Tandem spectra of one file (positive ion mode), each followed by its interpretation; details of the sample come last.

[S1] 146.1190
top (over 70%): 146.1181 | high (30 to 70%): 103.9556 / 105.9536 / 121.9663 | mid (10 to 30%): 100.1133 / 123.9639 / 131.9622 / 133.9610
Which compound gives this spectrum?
Reads as inorganic or metal-containing ion. Retention 753 s.

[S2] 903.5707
top (over 70%): 901.5465 / 903.5611 [C55H75N4O7+ precursor] | high (30 to 70%): 519.2377 / 536.2381 / 537.2413 [C33H33N2O5+] / 607.2463 [C36H35N2O7+] / 623.2465 [C35H35N4O7+] / 625.2599 [C35H37N4O7+] / 885.5453 [C55H73N4O6+ (H2O lost)] / 900.6963 | mid (10 to 30%): 363.2504 / 364.1748 [C19H26NO6+] / 501.2269 / 503.2450 / 535.2383 / 538.2535 / 547.2336 [C33H31N4O4+] / 563.2276 [C33H31N4O5+] / 564.2178 [C33H30N3O6+] / 565.2358 [C34H33N2O6+] / 608.2571 / 609.2614 [C36H37N2O7+]
Identity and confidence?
Ion formula probably C55H75N4O7+. This scan alone may not settle the call. Retention 763 s.

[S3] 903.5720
top (over 70%): 903.5624 [C55H75N4O7+ precursor] | mid (10 to 30%): 591.2545 / 609.2658 / 625.2641 [C35H37N4O7+] / 885.5396 / 886.5582 / 899.6935 / 900.6125 / 900.6920 | low (up to 10%): 503.2431 / 537.2349 / 559.2286 / 565.2416 [C33H33N4O5+] / 566.2498 [C35H36NO6+] / 592.2649 [C37H38NO6+] / 607.2603 [C35H35N4O6+] / 610.2868 / 624.2578 / 847.6226 / 900.5648 / 901.5854 / 901.6828
Identity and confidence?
Ion formula probably C55H75N4O7+. This scan alone may not settle the call. Retention 767 s.

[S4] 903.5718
top (over 70%): 903.5661 [C55H75N4O7+ precursor] | high (30 to 70%): 591.2596 [C35H35N4O5+] | mid (10 to 30%): 531.2424 / 592.2568 / 609.2637 [C36H37N2O7+] / 885.5582 [C55H73N4O6+ (H2O lost)] / 886.5553 | low (up to 10%): 515.2468 / 559.2350 [C34H31N4O4+] / 565.2798 [C34H37N4O4+] / 587.2588 / 608.2548 / 623.2527 [C35H35N4O7+] / 625.2643 [C35H37N4O7+] / 626.2792 [C36H40N3O7+] / 631.2457 / 825.5236 / 826.5369 / 900.5603 / 901.5432 / 901.6424 / 901.6913
Which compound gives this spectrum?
Ion formula probably C55H75N4O7+. Likely class: Tetrapyrroles and derivatives. This scan alone may not settle the call. Retention 798 s.
Possible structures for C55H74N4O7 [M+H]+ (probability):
  C=Cc1c(C)c2cc3nc(c4c5nc(cc6[nH]c(cc1[nH]2)c(C)c6CC)C(C)=C5C(=O)OC4(O)C(=O)OC)C(CCC(=O)OCC=C(C)CCCC(C)CCCC(C)CCCC(C)C)C3C: 0.34
  none of these: 0.66

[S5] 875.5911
top (over 70%): 875.5818 [C48H84NaO12+ precursor] | high (30 to 70%): 323.1136 | mid (10 to 30%): 277.1069 / 305.1026 / 553.2808 / 554.2838 / 597.2703 / 815.5596 [C46H80NaO10+ (C2H4O2 lost)] / 872.6181 / 873.6253 | low (up to 10%): 259.0957 / 287.0933 [C16H15O5+] / 324.1160 / 362.1608 / 479.2456 / 552.2717 / 596.2639 / 598.2689 / 703.4375 [C38H64NaO10+] / 763.4540 [C40H68NaO12+] / 812.6022 / 816.5596
Best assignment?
Ion formula probably C48H84NaO12+. Retention 808 s.

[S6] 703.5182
top (over 70%): 703.5135 [C42H71O8+ precursor] | high (30 to 70%): 591.3876 [C34H55O8+] | mid (10 to 30%): 479.2622 [C26H39O8+] / 592.3929 | low (up to 10%): 122.0968 / 146.1167 / 274.1281 / 349.1248 / 368.1421 / 423.1999 [C22H31O8+] / 480.2703 / 538.9511 / 573.4205 [C35H57O6+] / 593.3947 / 593.4371 [C35H61O7+] / 686.2888 / 699.6686 / 700.5435 / 700.6189 / 700.6799 / 701.4777 / 701.5769
Annotation?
Tentatively tetrakis(2-ethylhexyl) benzene-1,2,4,5-tetracarboxylate, CCCCC(CC)COC(=O)c1cc(C(=O)OCC(CC)CCCC)c(C(=O)OCC(CC)CCCC)cc1C(=O)OCC(CC)CCCC or a related isomer (C42H70O8, [M+H]+). Retention 828 s.

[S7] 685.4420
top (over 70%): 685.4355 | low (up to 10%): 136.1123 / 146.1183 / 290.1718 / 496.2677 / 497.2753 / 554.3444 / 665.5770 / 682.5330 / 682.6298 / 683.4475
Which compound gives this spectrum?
The ion is C42H63NaO4P+. Another ion of the same compound would help confirm this. Retention 839 s.

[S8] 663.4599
top (over 70%): 495.2664 [C30H40O4P+] / 663.4537 [C42H64O4P+ precursor] | high (30 to 70%): 439.2036 [C26H32O4P+] | mid (10 to 30%): 383.1407 [C22H24O4P+] / 440.2090 / 496.2676 / 551.3359 / 607.3870 [C38H56O4P+ (C4H8 lost)] / 608.4005 / 660.6375 / 661.5359 | low (up to 10%): 122.0957 / 146.1204 / 327.0765 [C18H16O4P+] / 363.1727 / 495.1901 / 495.3622 / 497.2665 / 552.3284 / 660.4288 / 661.4489 / 661.6063
Annotation?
Likely Tris(2,4-di-tert-butylphenyl)phosphate, CC(C)(C)c1ccc(OP(=O)(Oc2ccc(C(C)(C)C)cc2C(C)(C)C)Oc2ccc(C(C)(C)C)cc2C(C)(C)C)c(C(C)(C)C)c1 (C42H63O4P, [M+H]+). Likely class: Organic phosphoric acids and derivatives. Retention 839 s.
Possible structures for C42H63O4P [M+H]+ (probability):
  Tris(2,4-di-tert-butylphenyl)phosphate, CC(C)(C)c1ccc(OP(=O)(Oc2ccc(C(C)(C)C)cc2C(C)(C)C)Oc2ccc(C(C)(C)C)cc2C(C)(C)C)c(C(C)(C)C)c1: 0.70
  none of these: 0.30

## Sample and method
Sample origin: Cyanobacteria
Mass spectrometer: maXis
Preparation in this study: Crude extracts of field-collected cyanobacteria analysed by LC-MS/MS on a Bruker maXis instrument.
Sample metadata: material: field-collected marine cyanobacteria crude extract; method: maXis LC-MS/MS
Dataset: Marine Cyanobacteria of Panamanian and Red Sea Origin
Tags: cyanobacteria
